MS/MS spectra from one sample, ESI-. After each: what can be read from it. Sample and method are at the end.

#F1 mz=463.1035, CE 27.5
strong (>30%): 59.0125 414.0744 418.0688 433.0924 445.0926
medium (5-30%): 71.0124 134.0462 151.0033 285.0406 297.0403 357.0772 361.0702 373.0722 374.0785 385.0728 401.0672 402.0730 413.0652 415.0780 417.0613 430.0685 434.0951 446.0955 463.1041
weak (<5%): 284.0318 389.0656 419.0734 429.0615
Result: Tentatively COc1cc(C2Oc3c(O)cc(-c4cc(=O)c5c(O)cc(O)cc5o4)cc3C2CO)ccc1O or a related isomer (C25H20O9, [M-H]-).

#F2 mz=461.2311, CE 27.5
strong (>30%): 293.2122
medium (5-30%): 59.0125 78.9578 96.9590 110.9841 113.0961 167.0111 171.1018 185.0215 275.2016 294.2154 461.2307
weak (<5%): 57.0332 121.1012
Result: Ion C22H38O8P-, likely [M-H]- of C22H39O8P; structure open. Estimated probability 0.86.
Candidates for C22H39O8P [M-H]-, with the chance of each: CCC=CCC1OC1CC=CCCCCCCCC(=O)OCC(O)COP(=O)(O)OC (in silico), p=15%; CCCCCC(=O)C=CC=CCCCCCCCC(=O)OCC(O)COP(=O)(O)OC (in silico), p=7%; something else, p=78%
Peak formulas, by exact mass: 167.0111 C4H8O5P-; 185.0215 C4H10O6P-; 275.2016 C18H27O2-; 293.2122 C18H29O3-; 461.2307 C22H38O8P- precursor

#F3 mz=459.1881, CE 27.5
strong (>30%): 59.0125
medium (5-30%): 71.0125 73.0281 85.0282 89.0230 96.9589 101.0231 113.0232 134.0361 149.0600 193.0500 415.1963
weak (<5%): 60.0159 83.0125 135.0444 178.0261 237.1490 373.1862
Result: Candidate ion formulas, none certain: C22H27N4O7- (86% of fragment height). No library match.

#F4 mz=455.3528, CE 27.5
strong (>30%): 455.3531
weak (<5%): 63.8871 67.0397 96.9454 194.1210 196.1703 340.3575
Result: Tentative composition C30H47O3-.

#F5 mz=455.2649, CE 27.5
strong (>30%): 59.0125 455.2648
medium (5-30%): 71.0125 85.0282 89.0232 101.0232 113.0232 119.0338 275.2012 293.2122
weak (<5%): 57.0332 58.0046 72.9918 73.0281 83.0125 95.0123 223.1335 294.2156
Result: Losses from the precursor: C6H10O5 to 293.2122, C6H12O6 to 275.2012. No confident formula. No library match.

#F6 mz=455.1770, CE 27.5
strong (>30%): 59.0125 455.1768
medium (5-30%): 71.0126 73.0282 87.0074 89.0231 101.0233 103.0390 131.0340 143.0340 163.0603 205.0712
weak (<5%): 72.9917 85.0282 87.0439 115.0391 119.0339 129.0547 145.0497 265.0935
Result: Tentative composition C18H31O13-. This spectrum alone may not be enough to confirm it.

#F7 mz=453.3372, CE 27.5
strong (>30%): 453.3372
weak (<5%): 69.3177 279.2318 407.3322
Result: The ion is C30H45O3-.

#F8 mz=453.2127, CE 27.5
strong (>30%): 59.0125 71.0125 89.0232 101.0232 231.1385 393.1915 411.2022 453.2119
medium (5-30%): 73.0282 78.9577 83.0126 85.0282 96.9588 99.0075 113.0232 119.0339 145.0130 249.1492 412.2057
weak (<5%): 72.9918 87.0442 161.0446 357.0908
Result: Losses from the precursor: C2H2O to 411.2022, C2H4O2 to 393.1915. No confident formula. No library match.

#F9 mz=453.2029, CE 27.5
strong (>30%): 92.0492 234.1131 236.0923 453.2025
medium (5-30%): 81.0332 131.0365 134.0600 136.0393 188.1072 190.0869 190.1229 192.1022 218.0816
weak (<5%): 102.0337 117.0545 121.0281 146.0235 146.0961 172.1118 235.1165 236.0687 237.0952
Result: Ion C25H29N2O6-, likely [M-H]- of C25H30N2O6; structure open.

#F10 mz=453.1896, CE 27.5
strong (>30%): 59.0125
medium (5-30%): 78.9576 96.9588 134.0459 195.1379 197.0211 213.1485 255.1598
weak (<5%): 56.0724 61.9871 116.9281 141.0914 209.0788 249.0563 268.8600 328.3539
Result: No confident formula. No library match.

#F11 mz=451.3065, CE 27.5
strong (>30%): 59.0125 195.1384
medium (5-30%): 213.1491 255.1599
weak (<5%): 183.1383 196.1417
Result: The ion is C26H43O6-.

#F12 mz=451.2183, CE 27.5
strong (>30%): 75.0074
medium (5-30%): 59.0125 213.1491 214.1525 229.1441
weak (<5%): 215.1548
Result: Tentative composition C20H35O11-.

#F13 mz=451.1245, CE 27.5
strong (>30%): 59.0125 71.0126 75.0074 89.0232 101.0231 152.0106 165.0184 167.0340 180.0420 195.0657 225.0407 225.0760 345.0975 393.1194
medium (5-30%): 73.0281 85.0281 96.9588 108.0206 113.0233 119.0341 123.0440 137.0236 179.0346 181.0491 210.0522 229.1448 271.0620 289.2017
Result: Losses from the precursor: C6H12O6 to 271.0620. Low-mass fragments fit 108.0206 C4H2N3O-. No confident formula. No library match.

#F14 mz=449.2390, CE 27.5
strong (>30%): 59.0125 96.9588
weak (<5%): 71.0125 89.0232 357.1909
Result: Tentative composition C21H37O10-. This spectrum alone may not be enough to confirm it.

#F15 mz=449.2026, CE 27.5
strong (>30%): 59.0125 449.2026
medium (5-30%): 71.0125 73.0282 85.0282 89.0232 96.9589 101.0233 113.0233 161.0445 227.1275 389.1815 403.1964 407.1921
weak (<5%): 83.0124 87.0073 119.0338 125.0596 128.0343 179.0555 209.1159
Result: Losses from the precursor: C2H2O to 407.1921, C2H4O2 to 389.1815. No confident formula. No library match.

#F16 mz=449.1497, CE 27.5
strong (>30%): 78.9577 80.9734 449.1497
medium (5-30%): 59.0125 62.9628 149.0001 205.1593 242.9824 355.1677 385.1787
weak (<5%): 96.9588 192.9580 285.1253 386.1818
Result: Ion C19H31O8P2-, likely [M-H]- of C19H32O8P2; structure open.

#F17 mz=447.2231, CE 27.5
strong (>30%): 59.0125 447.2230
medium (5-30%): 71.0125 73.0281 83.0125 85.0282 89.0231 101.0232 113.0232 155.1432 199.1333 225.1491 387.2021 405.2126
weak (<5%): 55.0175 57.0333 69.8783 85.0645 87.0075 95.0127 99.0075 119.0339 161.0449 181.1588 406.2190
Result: Losses from the precursor: C2H2O to 405.2126, C2H4O2 to 387.2021. No confident formula. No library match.

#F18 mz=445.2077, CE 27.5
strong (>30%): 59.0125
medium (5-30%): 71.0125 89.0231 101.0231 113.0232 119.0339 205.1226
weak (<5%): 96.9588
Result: Tentative composition C21H33O10-. This spectrum alone may not be enough to confirm it.

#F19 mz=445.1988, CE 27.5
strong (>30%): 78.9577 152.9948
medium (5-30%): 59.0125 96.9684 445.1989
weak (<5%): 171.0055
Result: The ion is C21H34O8P-.

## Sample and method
Organism listed for the study: Taraxacum mongolicum
MS platform: Q Exactive
Dataset: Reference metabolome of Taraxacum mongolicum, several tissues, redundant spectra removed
